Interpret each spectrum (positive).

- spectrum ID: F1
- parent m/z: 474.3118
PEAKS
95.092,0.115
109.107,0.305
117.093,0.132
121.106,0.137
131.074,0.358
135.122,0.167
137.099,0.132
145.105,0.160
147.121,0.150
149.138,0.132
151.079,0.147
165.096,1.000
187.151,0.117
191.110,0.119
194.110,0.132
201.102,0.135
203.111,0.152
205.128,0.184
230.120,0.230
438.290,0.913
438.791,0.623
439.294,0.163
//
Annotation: Neutral losses: 2 H2O to 438.290. tR 7.2 min.

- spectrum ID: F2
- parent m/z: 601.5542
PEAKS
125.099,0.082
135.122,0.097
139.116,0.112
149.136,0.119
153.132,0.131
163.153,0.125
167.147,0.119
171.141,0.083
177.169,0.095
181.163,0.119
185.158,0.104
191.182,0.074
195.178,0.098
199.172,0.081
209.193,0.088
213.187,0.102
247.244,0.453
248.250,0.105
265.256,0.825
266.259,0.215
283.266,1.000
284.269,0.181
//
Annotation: Formula candidates: C40H73O3+ 0.18. tR 7.4 min.

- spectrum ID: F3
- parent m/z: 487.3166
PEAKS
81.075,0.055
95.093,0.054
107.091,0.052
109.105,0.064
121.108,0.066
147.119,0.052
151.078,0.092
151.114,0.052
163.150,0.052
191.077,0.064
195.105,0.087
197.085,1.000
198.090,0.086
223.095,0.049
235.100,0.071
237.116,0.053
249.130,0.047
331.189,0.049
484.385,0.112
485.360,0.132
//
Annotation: Fragments with one fitting formula: 163.150 C12H19+, 151.114 C10H15O+. tR 8.0 min.

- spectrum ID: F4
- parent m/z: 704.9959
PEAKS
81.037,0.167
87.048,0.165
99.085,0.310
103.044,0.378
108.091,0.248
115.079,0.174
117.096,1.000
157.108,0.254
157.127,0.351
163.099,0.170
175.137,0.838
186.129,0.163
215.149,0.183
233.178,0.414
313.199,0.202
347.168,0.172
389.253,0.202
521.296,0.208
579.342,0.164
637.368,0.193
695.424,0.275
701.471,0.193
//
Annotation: Formula candidates: C19H22BrF3KN4O14+ 0.50. tR 8.2 min.

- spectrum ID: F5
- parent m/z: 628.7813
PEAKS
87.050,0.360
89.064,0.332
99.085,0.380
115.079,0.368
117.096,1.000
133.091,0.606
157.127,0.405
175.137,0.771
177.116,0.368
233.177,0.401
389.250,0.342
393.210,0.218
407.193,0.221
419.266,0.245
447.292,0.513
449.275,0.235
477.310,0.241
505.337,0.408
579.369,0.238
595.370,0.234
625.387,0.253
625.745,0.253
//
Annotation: Likely siloxane background ion. A better scan would help confirm this. tR 9.0 min.

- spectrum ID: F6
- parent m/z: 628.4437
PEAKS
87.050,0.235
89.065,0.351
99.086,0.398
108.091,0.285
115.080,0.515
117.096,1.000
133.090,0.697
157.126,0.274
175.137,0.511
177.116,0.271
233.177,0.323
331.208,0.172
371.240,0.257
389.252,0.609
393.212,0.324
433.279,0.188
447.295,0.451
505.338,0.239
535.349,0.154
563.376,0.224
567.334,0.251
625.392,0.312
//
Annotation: Likely siloxane background ion. A better scan would help confirm this. tR 9.0 min.

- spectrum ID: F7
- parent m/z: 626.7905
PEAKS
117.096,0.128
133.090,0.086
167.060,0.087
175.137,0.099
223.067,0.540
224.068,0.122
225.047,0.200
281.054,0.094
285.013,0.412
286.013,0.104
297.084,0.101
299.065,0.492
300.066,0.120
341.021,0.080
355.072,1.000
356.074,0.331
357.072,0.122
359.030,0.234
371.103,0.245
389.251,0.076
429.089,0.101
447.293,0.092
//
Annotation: Likely siloxane background ion. tR 9.1 min.

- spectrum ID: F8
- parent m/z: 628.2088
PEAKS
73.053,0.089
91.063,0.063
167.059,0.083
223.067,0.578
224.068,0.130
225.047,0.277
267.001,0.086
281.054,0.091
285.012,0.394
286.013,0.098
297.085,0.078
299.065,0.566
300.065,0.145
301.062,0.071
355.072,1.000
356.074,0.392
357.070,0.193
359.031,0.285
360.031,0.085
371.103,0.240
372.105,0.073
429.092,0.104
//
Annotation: Likely siloxane background ion. tR 9.1 min.

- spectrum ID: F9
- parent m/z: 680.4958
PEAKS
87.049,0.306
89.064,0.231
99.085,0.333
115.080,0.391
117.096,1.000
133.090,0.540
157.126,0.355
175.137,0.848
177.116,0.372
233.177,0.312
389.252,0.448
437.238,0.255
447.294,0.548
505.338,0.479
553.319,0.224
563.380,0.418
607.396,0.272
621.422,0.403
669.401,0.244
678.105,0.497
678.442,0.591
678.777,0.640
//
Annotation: Neutral losses: C3H9N to 621.422. tR 9.4 min.

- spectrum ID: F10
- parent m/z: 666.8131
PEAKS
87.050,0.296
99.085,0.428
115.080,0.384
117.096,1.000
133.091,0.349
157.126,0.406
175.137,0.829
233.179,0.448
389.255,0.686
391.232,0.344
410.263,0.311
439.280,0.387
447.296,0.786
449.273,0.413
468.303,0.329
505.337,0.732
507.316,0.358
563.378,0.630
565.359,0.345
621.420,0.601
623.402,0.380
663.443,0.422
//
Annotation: Likely inorganic or metal-containing ion. A better scan would help confirm this. tR 10.1 min.

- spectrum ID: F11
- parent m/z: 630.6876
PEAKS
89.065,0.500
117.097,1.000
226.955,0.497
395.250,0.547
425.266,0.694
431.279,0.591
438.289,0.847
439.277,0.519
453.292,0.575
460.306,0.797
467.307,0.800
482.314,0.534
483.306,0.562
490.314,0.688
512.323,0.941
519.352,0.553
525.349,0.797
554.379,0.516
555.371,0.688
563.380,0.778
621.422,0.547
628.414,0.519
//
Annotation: Likely inorganic or metal-containing ion. A better scan would help confirm this. tR 11.6 min.

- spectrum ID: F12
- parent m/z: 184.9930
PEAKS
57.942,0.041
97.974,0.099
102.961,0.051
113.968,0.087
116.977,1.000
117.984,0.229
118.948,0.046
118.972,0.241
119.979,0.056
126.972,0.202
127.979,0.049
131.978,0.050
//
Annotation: Likely inorganic or metal-containing ion. tR 12.4 min.

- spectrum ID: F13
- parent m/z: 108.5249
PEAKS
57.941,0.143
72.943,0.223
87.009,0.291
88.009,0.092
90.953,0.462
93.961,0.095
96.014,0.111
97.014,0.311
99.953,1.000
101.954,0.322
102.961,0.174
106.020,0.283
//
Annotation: Likely inorganic or metal-containing ion. tR 12.4 min.

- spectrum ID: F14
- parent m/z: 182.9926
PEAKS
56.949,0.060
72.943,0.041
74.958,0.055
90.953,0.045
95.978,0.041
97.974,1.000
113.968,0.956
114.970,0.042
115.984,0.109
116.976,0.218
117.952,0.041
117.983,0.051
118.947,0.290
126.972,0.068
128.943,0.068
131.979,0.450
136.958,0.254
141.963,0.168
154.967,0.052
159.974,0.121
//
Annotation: Likely inorganic or metal-containing ion. tR 12.5 min.

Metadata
Sample origin: Mus musculus
Acquired on: impact
Material: feces
Latitude and longitude as deposited: 32.84 N, 117.26 W
Infection phase: post
Time: day 7 post-infection
Health: healthy
Treatment: uninfected control
Method: LC-MS C18 positive ESI, maXis Impact
Extract: 50% methanol
MassIVE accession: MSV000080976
